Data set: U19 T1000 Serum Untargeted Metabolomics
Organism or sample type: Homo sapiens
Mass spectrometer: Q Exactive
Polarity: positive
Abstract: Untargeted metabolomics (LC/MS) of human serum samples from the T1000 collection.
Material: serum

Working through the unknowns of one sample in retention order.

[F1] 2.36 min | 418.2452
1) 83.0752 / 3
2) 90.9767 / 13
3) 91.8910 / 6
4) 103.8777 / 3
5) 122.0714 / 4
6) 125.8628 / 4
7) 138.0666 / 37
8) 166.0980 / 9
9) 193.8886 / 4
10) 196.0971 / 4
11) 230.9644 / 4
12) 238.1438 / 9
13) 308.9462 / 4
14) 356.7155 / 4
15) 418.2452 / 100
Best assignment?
Ion C21H32N5O4+, likely [M+H]+ of C21H31N5O4; structure open. Class: Diazinanes. This scan alone may not settle the call. Confidence 0.91.
Peak formulas, by exact mass: 418.2452 precursor; 238.1438 C13H20NO3+; 196.0971 C10H14NO3+; 166.0980 C8H12N3O+; 138.0666 C6H8N3O+; 122.0714 C6H8N3+
Possible structures for C21H31N5O4 [M+H]+ (probability): 0.32 O=C1CC2(CCCC2)C(O)C(=O)N1CCCCN1CCN(c2ncc(O)cn2)CC1; 0.05 O=C1CC2(CCC(O)C2)CC(=O)N1CCCCN1CCN(c2ncc(O)cn2)CC1 (in silico); 0.03 O=C1CC2(CCCC2)C(C(=O)NCCCCN2CCN(c3ncc(O)cn3)CC2)O1 (in silico); 0.60 not listed

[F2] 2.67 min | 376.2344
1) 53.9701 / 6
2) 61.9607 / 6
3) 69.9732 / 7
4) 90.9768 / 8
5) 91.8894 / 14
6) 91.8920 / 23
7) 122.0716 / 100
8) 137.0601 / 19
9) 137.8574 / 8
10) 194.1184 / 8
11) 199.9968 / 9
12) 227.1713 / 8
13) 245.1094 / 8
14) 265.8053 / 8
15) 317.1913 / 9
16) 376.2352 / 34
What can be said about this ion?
Small ions: 137.0601 C8H9O2+, 122.0716 C6H8N3+.

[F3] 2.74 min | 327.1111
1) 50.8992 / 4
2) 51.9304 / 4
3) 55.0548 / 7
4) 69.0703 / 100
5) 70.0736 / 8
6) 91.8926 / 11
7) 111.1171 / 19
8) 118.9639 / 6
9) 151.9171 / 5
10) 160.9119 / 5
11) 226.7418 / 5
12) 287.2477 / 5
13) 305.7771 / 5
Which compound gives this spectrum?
Ion C12H23O8S+, likely [M+H]+ of C12H22O8S; structure open. Another ion of the same compound would help confirm this. Confidence 0.80.
Peak formulas, by exact mass: 111.1171 C8H15+; 69.0703 C5H9+; 55.0548 C4H7+

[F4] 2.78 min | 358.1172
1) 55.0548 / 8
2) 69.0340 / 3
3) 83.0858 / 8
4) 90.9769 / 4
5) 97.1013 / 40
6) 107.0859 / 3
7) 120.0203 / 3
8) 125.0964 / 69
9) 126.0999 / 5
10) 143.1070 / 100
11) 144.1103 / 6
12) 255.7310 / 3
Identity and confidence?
Ranked ion formulas (unconfirmed): C12H24NO9S+ (65% of fragment height). Assuming C12H24NO9S+: fragments: 143.1070 C8H15O2+, 125.0964 C8H13O+, 97.1013 C7H13+, 83.0858 C6H11+, 55.0548 C4H7+.

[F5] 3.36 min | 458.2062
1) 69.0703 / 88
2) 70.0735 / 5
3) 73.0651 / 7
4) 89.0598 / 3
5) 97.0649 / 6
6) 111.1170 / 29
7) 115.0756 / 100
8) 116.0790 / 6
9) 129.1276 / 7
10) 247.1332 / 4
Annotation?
Small ions: 129.1276 C8H17O+, 115.0756 C6H11O2+, 111.1170 C8H15+, 97.0649 C6H9O+, 73.0651 C4H9O+, 69.0703 C5H9+. Ranked ion formulas (unconfirmed): C18H36NO10S+ (74% of fragment height).

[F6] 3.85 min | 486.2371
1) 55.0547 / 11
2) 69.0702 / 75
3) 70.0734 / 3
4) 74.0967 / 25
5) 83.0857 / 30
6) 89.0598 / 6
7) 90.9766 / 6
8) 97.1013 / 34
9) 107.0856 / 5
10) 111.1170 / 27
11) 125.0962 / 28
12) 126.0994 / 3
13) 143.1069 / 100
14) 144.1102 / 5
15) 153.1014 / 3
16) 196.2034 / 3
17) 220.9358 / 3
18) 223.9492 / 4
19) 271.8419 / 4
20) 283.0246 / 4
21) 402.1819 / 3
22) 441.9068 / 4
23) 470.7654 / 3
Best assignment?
Small ions: 143.1069 C8H15O2+, 125.0962 C8H13O+, 111.1170 C8H15+, 107.0856 C8H11+, 97.1013 C7H13+, 89.0598 C4H9O2+, 83.0857 C6H11+, 74.0967 C4H12N+, 69.0702 C5H9+, 55.0547 C4H7+. Ranked ion formulas (unconfirmed): C22H37N3O7P+ (76% of fragment height).
